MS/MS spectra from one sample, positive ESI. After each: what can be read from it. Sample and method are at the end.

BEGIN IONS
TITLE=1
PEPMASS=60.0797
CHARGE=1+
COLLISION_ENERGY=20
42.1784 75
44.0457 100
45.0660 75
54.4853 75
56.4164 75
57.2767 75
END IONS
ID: The ion is C3H10N+. A better scan would help confirm this. Some main peaks are unassigned, so the spectrum may be mixed. Retention time: 2.0 min.

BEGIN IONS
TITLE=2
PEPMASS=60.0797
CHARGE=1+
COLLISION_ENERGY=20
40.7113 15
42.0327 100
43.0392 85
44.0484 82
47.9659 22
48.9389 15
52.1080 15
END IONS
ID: The ion is C3H10N+. A better scan would help confirm this. Some main peaks are unassigned, so the spectrum may be mixed. Retention time: 2.0 min.

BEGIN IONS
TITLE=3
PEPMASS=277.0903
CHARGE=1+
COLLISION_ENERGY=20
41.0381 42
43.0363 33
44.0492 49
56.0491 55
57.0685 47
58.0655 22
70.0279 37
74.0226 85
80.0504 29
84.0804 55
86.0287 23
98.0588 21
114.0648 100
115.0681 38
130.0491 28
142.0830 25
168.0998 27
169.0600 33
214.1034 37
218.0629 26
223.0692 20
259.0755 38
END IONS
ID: Low-mass fragments fit 84.0804 C5H10N+, 80.0504 C5H6N+, 74.0226 C2H4NO2+, 70.0279 C3H4NO+, 58.0655 C3H8N+, 57.0685 C4H9+, 56.0491 C3H6N+, 44.0492 C2H6N+, 41.0381 C3H5+. Often a marker: 84.0804 (lysine or pipecolate immonium); isomers are possible. Retention time: 2.0 min.

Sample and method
Organism or sample type: Homo sapiens
Instrument: Bruker TIMS tof MS
Preparation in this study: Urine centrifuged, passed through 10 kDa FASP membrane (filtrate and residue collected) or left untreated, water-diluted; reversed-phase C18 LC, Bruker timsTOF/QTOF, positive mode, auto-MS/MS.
Sample: material: urine; extract: untreated raw urine; sample source: Urine; chromatography: Reversed phase; Bruker Intensity Solo 1.8 C18-2 (2.1 × 100 mm 1.8 μm 90 Å); factor: Metabolite peak Area
Data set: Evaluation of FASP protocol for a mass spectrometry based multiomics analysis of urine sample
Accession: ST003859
